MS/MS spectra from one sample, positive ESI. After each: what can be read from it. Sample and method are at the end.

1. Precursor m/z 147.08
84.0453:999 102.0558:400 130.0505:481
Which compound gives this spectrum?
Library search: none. No formula scored well. RT = 13.6 min

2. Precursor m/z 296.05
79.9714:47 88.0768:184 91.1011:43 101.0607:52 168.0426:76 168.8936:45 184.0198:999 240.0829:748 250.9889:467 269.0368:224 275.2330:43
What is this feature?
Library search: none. No formula scored well. By mass alone: 88.0768 C4H10NO+. RT = 20.1 min

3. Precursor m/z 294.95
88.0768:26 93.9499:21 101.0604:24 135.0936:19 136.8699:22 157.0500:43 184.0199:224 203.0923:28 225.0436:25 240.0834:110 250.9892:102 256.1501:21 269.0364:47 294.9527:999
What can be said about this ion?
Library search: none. No formula scored well. By mass alone: 88.0768 C4H10NO+. RT = 21.2 min

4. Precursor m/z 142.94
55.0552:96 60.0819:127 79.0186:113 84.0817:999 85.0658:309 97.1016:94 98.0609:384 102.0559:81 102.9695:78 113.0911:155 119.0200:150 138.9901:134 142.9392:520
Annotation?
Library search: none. No formula scored well. RT = 17.3 min

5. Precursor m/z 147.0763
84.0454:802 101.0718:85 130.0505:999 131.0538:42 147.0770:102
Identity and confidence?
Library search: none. No formula scored well. By mass alone: 130.0505 C5H8NO3+, 101.0718 C4H9N2O+, 84.0454 C4H6NO+. Possible markers: 84.0454 (glutamate or glutamine fragment). RT = 12.5 min

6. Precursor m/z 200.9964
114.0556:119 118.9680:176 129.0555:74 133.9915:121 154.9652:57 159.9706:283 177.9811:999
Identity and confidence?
Reads as inorganic or metal-containing ion. RT = 24.6 min

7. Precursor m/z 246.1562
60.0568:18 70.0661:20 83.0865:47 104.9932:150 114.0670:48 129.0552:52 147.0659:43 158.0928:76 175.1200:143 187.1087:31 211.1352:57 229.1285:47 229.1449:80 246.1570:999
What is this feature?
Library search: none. No formula scored well. By mass alone: 158.0928 C6H12N3O2+. RT = 16.4 min

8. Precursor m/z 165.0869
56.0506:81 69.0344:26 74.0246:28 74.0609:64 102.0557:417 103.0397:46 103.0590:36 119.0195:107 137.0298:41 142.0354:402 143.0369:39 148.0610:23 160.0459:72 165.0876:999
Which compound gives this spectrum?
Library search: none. No formula scored well. By mass alone: 103.0397 C4H7O3+, 102.0557 C4H8NO2+, 74.0609 C3H8NO+, 74.0246 C2H4NO2+. RT = 17.9 min

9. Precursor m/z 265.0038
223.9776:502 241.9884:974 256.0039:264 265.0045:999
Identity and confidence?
Reads as iron adduct ion (FeC10H11NO4+). RT = 19.2 min

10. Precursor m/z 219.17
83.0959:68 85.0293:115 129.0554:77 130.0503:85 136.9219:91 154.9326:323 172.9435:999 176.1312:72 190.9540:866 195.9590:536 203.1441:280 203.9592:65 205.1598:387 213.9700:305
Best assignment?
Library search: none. No formula scored well. RT = 17.3 min

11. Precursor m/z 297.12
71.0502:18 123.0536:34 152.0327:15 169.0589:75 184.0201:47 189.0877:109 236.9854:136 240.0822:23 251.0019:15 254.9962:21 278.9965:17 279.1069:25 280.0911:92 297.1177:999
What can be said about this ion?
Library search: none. No formula scored well. By mass alone: 71.0502 C4H7O+. RT = 12.7 min

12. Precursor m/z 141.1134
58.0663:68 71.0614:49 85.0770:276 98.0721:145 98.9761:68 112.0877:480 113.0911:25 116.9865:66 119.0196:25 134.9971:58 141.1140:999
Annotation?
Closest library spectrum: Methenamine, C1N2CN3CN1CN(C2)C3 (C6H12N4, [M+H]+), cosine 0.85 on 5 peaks; too weak to name it. No formula scored well. By mass alone: 85.0770 C4H9N2+, 71.0614 C3H7N2+. RT = 13.4 min

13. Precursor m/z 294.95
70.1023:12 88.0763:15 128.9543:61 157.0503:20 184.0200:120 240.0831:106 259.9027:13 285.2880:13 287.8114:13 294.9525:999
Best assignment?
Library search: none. No formula scored well. By mass alone: 88.0763 C4H10NO+. RT = 16.4 min

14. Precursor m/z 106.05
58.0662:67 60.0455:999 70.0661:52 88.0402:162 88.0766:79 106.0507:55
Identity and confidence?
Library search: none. No formula scored well. By mass alone: 88.0402 C3H6NO2+. RT = 13.0 min

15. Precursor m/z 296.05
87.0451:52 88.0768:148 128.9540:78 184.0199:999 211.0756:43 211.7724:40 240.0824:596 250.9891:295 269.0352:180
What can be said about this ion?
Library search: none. No formula scored well. By mass alone: 88.0768 C4H10NO+, 87.0451 C4H7O2+. RT = 21.0 min

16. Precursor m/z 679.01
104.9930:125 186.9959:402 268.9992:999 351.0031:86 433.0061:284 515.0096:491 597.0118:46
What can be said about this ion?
Reads as salt cluster ion (C16H24O16Na9+). RT = 15.8 min

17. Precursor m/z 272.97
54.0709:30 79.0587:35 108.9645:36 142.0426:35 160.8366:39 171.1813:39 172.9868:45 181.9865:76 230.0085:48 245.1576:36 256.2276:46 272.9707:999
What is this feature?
Reads as inorganic or metal-containing ion. This scan alone may not settle the call. RT = 13.6 min

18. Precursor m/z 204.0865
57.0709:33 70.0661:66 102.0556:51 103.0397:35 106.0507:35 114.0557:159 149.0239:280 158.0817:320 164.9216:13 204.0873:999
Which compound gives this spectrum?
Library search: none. No formula scored well. By mass alone: 158.0817 C7H12NO3+, 114.0557 C5H8NO2+, 106.0507 C3H8NO3+, 103.0397 C4H7O3+, 102.0556 C4H8NO2+, 70.0661 C4H8N+, 57.0709 C4H9+. Possible markers: 70.0661 (proline immonium). RT = 17.2 min

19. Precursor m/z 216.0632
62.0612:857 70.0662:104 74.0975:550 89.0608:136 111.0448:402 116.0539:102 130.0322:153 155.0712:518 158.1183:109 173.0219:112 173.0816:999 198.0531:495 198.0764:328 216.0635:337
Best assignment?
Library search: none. No formula scored well. By mass alone: 155.0712 C8H11O3+, 111.0448 C6H7O2+, 89.0608 C4H9O2+, 74.0975 C4H12N+, 70.0662 C4H8N+. RT = 13.3 min

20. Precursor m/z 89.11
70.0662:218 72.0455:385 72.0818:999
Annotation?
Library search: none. No formula scored well. By mass alone: 72.0818 C4H10N+. RT = 11.9 min

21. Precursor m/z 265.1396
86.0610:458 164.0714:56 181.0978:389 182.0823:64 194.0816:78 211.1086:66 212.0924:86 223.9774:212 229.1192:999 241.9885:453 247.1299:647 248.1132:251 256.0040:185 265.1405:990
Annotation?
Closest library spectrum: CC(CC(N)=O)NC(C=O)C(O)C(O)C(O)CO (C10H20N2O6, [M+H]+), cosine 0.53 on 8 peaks; too weak to name it. No formula scored well. By mass alone: 86.0610 C4H8NO+. RT = 13.3 min

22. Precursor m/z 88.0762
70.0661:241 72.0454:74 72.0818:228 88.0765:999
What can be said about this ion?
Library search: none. No formula scored well. By mass alone: 72.0818 C4H10N+, 72.0454 C3H6NO+, 70.0661 C4H8N+. Possible markers: 70.0661 (proline immonium). RT = 19.5 min

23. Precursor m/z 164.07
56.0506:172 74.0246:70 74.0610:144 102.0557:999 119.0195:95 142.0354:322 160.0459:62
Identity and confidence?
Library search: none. No formula scored well. By mass alone: 102.0557 C4H8NO2+, 74.0610 C3H8NO+, 74.0246 C2H4NO2+. RT = 17.9 min

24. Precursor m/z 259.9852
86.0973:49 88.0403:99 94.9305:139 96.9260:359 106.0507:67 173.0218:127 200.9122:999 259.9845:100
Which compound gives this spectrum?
Reads as inorganic or metal-containing ion. RT = 14.6 min

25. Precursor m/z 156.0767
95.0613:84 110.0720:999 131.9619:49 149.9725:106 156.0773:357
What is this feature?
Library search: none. No formula scored well. By mass alone: 95.0613 C5H7N2+. RT = 17.4 min

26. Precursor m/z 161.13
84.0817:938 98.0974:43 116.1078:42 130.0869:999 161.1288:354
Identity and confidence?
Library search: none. No formula scored well. By mass alone: 130.0869 C6H12NO2+, 84.0817 C5H10N+. Possible markers: 84.0817 (lysine or pipecolate immonium). RT = 19.0 min

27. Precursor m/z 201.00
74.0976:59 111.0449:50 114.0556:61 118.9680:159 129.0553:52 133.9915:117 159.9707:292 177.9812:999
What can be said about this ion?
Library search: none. No formula scored well. RT = 26.7 min

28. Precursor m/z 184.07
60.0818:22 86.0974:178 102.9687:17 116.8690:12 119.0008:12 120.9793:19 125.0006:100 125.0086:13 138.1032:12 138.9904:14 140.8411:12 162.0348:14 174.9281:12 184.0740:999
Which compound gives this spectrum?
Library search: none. No formula scored well. RT = 23.5 min

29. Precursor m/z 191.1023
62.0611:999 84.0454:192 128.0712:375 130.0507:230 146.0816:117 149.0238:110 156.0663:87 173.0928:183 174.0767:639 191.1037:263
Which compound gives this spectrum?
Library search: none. No formula scored well. By mass alone: 173.0928 C7H13N2O3+, 146.0816 C6H12NO3+, 130.0507 C5H8NO3+, 128.0712 C6H10NO2+, 84.0454 C4H6NO+. Possible markers: 84.0454 (glutamate or glutamine fragment). RT = 12.4 min

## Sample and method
Species: Avena barbata
Acquired on: Q Exactive
Preparation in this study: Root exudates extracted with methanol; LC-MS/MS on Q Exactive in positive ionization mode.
Sample metadata: extract: methanol; method: positive mode, MS/MS, Q Exactive; setting: hydroponic culture; time: 9 weeks; material: root exudate
Data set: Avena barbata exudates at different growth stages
